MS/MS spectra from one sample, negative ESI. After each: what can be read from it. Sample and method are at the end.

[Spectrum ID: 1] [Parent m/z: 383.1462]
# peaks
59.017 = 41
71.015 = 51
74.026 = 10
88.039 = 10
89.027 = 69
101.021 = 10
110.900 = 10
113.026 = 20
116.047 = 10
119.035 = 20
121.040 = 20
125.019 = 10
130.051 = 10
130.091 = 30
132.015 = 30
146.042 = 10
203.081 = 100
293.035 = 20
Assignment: Neutral losses: C6H12O6 to 203.081. Fragments with one fitting formula: 88.039 C3H6NO2-, 74.026 C2H4NO2-, 71.015 C3H3O2-. Formula: undetermined. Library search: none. Eluted at 4.2 min.

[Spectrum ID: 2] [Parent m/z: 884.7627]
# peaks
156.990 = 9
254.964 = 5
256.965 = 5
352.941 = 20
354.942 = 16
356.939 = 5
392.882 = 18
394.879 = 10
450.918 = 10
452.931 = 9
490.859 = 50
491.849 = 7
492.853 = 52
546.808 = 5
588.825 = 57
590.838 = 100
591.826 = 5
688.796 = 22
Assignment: Reads as salt cluster ion (C10H14O28S2Na7K2-). Eluted at 4.3 min.

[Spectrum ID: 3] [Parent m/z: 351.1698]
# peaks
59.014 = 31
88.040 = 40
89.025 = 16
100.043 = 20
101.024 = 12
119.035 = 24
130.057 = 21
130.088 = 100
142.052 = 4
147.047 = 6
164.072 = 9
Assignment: Fragments with one fitting formula: 88.040 C3H6NO2-, 59.014 C2H3O2-. Formula: undetermined. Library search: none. Eluted at 4.2 min.

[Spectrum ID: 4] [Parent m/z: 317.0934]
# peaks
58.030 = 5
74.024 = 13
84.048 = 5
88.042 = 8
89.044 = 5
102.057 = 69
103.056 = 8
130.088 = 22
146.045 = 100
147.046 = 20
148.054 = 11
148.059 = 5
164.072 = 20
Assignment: Fragments with one fitting formula: 102.057 C4H8NO2-, 88.042 C3H6NO2-, 74.024 C2H4NO2-, 58.030 C2H4NO-. Formula: undetermined. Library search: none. Eluted at 4.4 min.

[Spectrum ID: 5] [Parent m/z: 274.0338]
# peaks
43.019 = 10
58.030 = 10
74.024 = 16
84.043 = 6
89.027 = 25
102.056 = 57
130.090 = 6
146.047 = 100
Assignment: Fragments with one fitting formula: 102.056 C4H8NO2-, 74.024 C2H4NO2-, 58.030 C2H4NO-, 43.019 C2H3O-. Formula: undetermined. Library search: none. Eluted at 4.4 min.

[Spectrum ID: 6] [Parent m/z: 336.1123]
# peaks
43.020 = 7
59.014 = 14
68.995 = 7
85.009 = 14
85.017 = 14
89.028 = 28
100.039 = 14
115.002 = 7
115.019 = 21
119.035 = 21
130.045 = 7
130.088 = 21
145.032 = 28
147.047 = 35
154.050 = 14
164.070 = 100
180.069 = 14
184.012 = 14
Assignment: Fragments with one fitting formula: 115.002 C4H3O4-, 59.014 C2H3O2-, 43.020 C2H3O-. Formula: undetermined. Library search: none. Eluted at 4.2 min.

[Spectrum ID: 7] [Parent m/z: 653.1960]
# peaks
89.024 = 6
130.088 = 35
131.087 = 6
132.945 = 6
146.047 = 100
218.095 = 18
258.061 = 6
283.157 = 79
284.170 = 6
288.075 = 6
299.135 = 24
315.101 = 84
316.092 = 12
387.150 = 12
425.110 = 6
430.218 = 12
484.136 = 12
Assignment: Fragments with one fitting formula: 131.087 C10H11-, 89.024 C3H5O3-. Formula: undetermined. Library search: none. Eluted at 4.4 min.

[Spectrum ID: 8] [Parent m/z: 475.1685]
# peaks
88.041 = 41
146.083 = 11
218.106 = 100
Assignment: Fragments with one fitting formula: 88.041 C3H6NO2-. Tentative formulas, best first: C18H27N4O11-, score 0.11. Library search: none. Eluted at 4.4 min.

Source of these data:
Organism: Homo sapiens
Mass spectrometer: ABI Sciex 6600 TripleTOF
Genotype: circLARP2 knockout
Material: Cultured cells
Strain: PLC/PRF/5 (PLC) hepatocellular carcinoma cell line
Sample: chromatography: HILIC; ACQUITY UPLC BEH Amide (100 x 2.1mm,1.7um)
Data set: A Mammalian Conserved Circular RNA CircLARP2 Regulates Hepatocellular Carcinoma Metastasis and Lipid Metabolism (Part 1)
